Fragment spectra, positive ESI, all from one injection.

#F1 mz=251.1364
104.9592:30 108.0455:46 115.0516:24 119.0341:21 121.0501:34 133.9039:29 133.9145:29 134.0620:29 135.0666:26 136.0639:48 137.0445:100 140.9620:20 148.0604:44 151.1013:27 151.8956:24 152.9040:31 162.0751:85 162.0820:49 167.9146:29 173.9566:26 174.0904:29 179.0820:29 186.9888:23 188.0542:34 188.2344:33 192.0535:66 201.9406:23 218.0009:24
Ion formula probably C11H20N2NaO3+. This ion alone may not settle the call. Much of the strong signal is not assigned to this ion. tR 1.4 min. CE 15.

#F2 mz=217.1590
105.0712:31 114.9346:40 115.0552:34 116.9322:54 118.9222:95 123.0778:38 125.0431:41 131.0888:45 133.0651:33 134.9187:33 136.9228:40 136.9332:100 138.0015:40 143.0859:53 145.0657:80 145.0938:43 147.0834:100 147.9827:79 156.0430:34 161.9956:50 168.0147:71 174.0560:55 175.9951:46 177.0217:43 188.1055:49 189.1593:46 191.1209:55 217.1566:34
Ion formula C15H21O+; adduct and structure open. This scan alone may not settle the call. Much of the strong signal is not assigned to this ion. tR 3.2 min. CE 15.

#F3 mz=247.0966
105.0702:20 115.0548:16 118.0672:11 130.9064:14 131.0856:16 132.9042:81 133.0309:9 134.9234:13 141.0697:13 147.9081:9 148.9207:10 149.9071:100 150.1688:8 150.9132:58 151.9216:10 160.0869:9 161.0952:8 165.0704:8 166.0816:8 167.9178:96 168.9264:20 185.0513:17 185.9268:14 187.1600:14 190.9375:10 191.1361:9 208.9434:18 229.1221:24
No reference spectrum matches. No formula scored well. Precursor loses C5H8O4 to 115.0548. Small ions: 131.0856 C10H11+, 115.0548 C9H7+, 105.0702 C8H9+. tR 5.6 min. CE 15.

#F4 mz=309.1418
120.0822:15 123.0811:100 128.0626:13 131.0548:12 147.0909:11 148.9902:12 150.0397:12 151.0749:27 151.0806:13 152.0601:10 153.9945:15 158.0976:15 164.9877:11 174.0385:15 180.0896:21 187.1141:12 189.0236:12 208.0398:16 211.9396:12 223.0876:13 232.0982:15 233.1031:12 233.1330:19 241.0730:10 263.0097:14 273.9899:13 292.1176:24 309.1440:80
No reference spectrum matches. No formula scored well. Precursor loses NH3 to 292.1176, C6H10O5 to 147.0909. Small ions: 158.0976 C11H12N+. tR 2.0 min. CE 15.

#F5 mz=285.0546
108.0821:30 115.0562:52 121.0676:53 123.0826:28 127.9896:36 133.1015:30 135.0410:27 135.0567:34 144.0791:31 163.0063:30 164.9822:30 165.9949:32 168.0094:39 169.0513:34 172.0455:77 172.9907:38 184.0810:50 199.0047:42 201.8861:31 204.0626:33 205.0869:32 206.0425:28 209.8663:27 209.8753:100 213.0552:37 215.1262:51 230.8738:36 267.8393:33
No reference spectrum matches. No formula scored well. Precursor loses HPO3 to 205.0869. Small ions: 133.1015 C10H13+, 108.0821 C7H10N+. tR 3.7 min. CE 15.

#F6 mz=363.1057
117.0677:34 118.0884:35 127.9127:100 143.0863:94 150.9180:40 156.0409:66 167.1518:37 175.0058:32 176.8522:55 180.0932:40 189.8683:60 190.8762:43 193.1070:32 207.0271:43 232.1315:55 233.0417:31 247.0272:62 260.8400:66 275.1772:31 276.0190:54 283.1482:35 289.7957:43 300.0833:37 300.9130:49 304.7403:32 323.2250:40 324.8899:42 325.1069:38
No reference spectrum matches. No formula scored well. Precursor loses SO3 to 283.1482. Small ions: 143.0863 C11H11+. tR 5.1 min. CE 15.

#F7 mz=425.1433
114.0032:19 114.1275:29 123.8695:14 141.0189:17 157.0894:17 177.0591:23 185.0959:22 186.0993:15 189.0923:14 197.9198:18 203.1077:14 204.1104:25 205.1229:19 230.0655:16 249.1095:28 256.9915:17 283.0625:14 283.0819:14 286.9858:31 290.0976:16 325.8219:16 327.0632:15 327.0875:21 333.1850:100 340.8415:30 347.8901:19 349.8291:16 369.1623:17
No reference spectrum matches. No formula scored well. Precursor loses C6H8O6 to 249.1095. Small ions: 114.1275 C7H16N+. tR 3.6 min. CE 15.

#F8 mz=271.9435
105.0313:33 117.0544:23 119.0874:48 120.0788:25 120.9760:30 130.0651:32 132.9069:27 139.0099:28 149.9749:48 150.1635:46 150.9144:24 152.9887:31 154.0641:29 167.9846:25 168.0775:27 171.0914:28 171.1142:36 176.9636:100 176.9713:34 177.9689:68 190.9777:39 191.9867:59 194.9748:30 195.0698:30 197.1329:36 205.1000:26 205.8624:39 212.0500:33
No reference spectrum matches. No formula scored well. Precursor loses SO3 to 191.9867. tR 3.9 min. CE 15.

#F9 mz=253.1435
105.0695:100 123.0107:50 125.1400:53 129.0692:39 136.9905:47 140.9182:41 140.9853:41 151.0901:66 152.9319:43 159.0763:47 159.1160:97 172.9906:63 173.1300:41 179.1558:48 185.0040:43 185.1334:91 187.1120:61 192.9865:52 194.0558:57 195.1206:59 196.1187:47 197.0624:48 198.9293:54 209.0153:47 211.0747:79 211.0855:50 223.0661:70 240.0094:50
Ion formula probably C14H21O4+. This scan alone may not settle the call. Much of the strong signal is not assigned to this ion. tR 6.0 min. CE 15.

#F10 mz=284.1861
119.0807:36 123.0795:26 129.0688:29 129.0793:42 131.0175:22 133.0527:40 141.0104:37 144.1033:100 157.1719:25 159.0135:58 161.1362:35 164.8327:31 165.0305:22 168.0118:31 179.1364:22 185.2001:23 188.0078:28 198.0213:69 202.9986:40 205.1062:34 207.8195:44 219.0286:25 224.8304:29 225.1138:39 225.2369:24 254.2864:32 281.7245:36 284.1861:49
Ion formula probably C15H26NO4+. This scan alone may not settle the call. Much of the strong signal is not assigned to this ion. tR 3.2 min. CE 15.

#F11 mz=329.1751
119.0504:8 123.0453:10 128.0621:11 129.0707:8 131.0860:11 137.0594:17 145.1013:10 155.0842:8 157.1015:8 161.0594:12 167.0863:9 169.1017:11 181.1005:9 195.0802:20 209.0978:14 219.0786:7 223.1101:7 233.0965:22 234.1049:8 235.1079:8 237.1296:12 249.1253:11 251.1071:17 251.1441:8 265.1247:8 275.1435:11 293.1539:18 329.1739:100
Ion formula probably C20H25O4+. tR 5.9 min. CE 15.
Assigned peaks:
m/z 119.0504 C8H7O+
m/z 123.0453 C7H7O2+
m/z 129.0707 C10H9+
m/z 131.0860 C10H11+ loss of C10H14O4
m/z 137.0594 C8H9O2+ loss of C12H16O2
m/z 145.1013 C11H13+ loss of C9H12O4
m/z 157.1015 C12H13+ loss of C8H12O4
m/z 161.0594 C10H9O2+ loss of C10H16O2
m/z 167.0863 C13H11+ loss of C7H14O4
m/z 169.1017 C13H13+ loss of C7H12O4
m/z 181.1005 C14H13+ loss of C6H12O4
m/z 195.0802 C14H11O+ loss of C6H14O3
m/z 209.0978 C15H13O+ loss of C5H12O3
m/z 223.1101 C16H15O+ loss of C4H10O3
m/z 233.0965 C17H13O+ loss of C3H12O3
m/z 237.1296 C17H17O+ loss of C3H8O3
m/z 251.1071 C17H15O2+ loss of C3H10O2
m/z 251.1441 C18H19O+ loss of C2H6O3
m/z 265.1247 C18H17O2+ loss of C2H8O2
m/z 275.1435 C20H19O+ loss of 3 H2O
m/z 293.1539 C20H21O2+ loss of 2 H2O
m/z 329.1739 precursor

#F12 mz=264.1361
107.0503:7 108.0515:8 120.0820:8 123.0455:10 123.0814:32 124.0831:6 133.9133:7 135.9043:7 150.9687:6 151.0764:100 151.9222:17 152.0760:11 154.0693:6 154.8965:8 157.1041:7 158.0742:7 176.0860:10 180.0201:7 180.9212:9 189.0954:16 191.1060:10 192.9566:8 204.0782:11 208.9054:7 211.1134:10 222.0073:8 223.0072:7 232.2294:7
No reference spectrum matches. No formula scored well. Small ions: 123.0814 C8H11O+, 120.0820 C8H10N+, 107.0503 C7H7O+. tR 5.2 min. CE 15.

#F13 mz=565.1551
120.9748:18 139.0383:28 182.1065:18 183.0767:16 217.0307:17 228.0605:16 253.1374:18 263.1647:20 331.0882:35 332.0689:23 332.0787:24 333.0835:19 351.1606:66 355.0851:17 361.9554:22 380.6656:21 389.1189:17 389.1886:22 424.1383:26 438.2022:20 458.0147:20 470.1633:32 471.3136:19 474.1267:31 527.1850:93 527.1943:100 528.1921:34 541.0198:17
Ion formula C26H29O14+; adduct and structure open. This scan alone may not settle the call. Much of the strong signal is not assigned to this ion. tR 6.0 min. CE 15.

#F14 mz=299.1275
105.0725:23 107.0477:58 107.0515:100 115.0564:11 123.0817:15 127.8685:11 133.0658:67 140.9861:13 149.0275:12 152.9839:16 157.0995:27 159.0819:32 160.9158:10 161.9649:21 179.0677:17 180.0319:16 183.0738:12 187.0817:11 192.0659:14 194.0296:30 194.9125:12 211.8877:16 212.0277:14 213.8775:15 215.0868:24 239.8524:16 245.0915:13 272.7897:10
Ion formula probably C18H19O4+. Much of the strong signal is not assigned to this ion. tR 5.1 min. CE 15.

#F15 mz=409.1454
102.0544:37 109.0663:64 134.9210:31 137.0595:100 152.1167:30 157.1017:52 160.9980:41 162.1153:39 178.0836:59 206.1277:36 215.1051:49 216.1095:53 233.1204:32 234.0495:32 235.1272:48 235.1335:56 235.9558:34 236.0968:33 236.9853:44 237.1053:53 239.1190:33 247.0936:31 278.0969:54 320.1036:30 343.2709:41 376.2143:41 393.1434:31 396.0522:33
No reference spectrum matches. No formula scored well. Precursor loses C6H10O5 to 247.0936. Small ions: 157.1017 C12H13+, 109.0663 C7H9O+, 102.0544 C4H8NO2+. tR 4.0 min. CE 15.

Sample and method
MS platform: Waters SYNAPT G2-S
